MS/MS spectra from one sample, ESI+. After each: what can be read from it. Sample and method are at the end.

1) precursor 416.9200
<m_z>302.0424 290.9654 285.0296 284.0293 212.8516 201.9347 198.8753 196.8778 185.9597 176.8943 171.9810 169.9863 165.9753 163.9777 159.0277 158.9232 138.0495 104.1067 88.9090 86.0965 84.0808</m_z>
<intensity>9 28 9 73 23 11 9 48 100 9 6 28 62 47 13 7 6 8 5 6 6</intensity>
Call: Likely inorganic or metal-containing ion. Estimated probability 0.65. It comes off at 16 s.

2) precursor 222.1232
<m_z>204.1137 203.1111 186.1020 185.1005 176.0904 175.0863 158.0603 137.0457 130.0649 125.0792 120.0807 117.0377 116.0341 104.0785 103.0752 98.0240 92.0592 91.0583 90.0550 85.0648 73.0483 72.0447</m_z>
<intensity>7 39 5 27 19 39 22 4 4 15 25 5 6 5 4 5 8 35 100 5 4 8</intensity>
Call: C11H16N3O2+; most likely C11H15N3O2 as [M+H]+. No structure assigned. Estimated probability 0.71. It comes off at 33 s.
Peaks: 175.0863: C10H11N2O+ loss of CH5NO; 158.0603: C10H8NO+ loss of CH8N2O; 120.0807: C8H10N+; 103.0752: C5H11O2+; 98.0240: C4H4NO2+; 90.0550: C3H8NO2+; 85.0648: C5H9O+; 72.0447: C3H6NO+

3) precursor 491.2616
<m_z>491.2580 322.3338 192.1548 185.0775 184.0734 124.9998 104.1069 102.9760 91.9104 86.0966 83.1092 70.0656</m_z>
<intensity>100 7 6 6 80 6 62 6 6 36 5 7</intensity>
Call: Fragments with one fitting formula: 104.1069 C5H14NO+, 86.0966 C5H12N+, 70.0656 C4H8N+. Possible markers: 104.1069 (choline). It comes off at 229 s.

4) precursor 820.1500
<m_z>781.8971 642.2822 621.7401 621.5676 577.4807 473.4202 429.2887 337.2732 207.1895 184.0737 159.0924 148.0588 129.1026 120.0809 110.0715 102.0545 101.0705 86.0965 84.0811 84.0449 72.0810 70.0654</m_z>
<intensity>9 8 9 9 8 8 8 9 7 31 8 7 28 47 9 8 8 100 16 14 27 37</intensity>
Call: Fragments with one fitting formula: 129.1026 C6H13N2O+, 120.0809 C8H10N+, 110.0715 C5H8N3+, 102.0545 C4H8NO2+, 101.0705 C4H9N2O+, 86.0965 C5H12N+, 84.0811 C5H10N+, 84.0449 C4H6NO+, 72.0810 C4H10N+, 70.0654 C4H8N+. Possible markers: 120.0809 (phenylalanine immonium), 84.0811 (lysine or pipecolate immonium), 70.0654 (proline immonium). It comes off at 306 s.

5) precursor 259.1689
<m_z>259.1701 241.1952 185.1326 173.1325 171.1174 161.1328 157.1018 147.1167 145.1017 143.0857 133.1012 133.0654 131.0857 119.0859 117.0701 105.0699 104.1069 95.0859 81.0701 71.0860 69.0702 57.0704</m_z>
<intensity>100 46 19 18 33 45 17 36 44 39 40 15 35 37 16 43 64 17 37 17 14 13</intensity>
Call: Ion formula C17H23O2+; adduct and structure open. Estimated probability 1.00. It comes off at 343 s.
Peaks: 259.1701: precursor; 185.1326: C14H17+ loss of C3H6O2; 173.1325: C13H17+ loss of C4H6O2; 171.1174: C13H15+ loss of C4H8O2; 161.1328: C12H17+ loss of C5H6O2; 157.1018: C12H13+; 147.1167: C11H15+; 145.1017: C11H13+; 143.0857: C11H11+; 133.1012: C10H13+; 133.0654: C9H9O+; 131.0857: C10H11+; 119.0859: C9H11+; 117.0701: C9H9+; 105.0699: C8H9+; 95.0859: C7H11+; 81.0701: C6H9+; 71.0860: C5H11+; 69.0702: C5H9+; 57.0704: C4H9+

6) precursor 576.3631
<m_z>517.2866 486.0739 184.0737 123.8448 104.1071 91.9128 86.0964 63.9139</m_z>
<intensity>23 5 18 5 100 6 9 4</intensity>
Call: A weak lead: LPC 19:0;O, C27H56NO8P, [M+Na]+. Another ion of the same compound would help confirm this. Estimated probability 0.70. It comes off at 357 s.
Peaks: 104.1071: C5H14NO+; 86.0964: C5H12N+

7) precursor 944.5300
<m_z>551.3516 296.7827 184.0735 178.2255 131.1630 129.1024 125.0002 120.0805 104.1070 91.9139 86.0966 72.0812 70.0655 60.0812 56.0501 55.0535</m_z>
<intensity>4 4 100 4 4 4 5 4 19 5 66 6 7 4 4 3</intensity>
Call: Fragments with one fitting formula: 104.1070 C5H14NO+, 86.0966 C5H12N+, 72.0812 C4H10N+, 70.0655 C4H8N+. Possible markers: 104.1070 (choline). It comes off at 365 s.

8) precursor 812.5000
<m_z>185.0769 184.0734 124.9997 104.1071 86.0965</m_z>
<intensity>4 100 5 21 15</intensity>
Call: Fragments with one fitting formula: 104.1071 C5H14NO+, 86.0965 C5H12N+. Possible markers: 104.1071 (choline). It comes off at 410 s.

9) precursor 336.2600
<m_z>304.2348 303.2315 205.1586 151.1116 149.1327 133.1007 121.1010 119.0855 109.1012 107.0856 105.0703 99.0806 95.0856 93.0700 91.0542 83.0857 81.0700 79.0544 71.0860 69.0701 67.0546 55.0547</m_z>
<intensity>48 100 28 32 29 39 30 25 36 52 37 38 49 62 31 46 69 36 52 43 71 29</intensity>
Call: Fragments with one fitting formula: 133.1007 C10H13+, 121.1010 C9H13+, 119.0855 C9H11+, 109.1012 C8H13+, 107.0856 C8H11+, 105.0703 C8H9+, 99.0806 C6H11O+, 95.0856 C7H11+, 93.0700 C7H9+, 91.0542 C7H7+, 83.0857 C6H11+, 81.0700 C6H9+, 79.0544 C6H7+, 71.0860 C5H11+, 69.0701 C5H9+, 67.0546 C5H7+, 55.0547 C4H7+. Possible markers: 91.0542 (benzyl or tropylium). It comes off at 414 s.

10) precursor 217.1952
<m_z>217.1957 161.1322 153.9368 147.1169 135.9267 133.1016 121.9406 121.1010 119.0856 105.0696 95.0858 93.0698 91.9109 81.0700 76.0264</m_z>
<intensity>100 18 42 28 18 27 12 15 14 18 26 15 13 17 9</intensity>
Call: Ion formula C16H25+; adduct and structure open. Estimated probability 1.00. It comes off at 436 s.
Peaks: 217.1957: precursor; 161.1322: C12H17+ loss of C4H8; 147.1169: C11H15+ loss of C5H10; 133.1016: C10H13+ loss of C6H12; 121.1010: C9H13+ loss of C7H12; 119.0856: C9H11+ loss of C7H14; 105.0696: C8H9+; 95.0858: C7H11+; 93.0698: C7H9+; 81.0700: C6H9+

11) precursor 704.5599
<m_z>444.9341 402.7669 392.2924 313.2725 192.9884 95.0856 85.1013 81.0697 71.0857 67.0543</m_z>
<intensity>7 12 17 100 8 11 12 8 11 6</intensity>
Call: Fragments with one fitting formula: 95.0856 C7H11+, 85.1013 C6H13+, 81.0697 C6H9+, 71.0857 C5H11+, 67.0543 C5H7+. It comes off at 497 s.

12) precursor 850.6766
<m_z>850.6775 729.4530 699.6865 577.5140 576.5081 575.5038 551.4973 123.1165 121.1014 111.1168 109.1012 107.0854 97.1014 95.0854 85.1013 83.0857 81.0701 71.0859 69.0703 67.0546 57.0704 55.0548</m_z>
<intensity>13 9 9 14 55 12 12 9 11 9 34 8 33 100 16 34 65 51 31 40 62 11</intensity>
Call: Likely the lipid HexCer 42:1;O3 (C48H93NO9, [M+Na]+). A better scan would help confirm this. Estimated probability 0.80. It comes off at 585 s.
Peaks: 850.6775: precursor; 699.6865: C44H91O5+; 575.5038: C37H67O4+; 123.1165: C9H15+; 121.1014: C9H13+; 111.1168: C8H15+; 109.1012: C8H13+; 107.0854: C8H11+; 97.1014: C7H13+; 95.0854: C7H11+; 85.1013: C6H13+; 83.0857: C6H11+; 81.0701: C6H9+; 71.0859: C5H11+; 69.0703: C5H9+; 67.0546: C5H7+; 57.0704: C4H9+; 55.0548: C4H7+

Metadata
Sample origin: Mus musculus
MS platform: Q Exactive
Preparation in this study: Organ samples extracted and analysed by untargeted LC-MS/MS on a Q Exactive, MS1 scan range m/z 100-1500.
Sample metadata: sex: female; material: heart
Dataset: ABX 3D Mouse Plates 22-28
Repository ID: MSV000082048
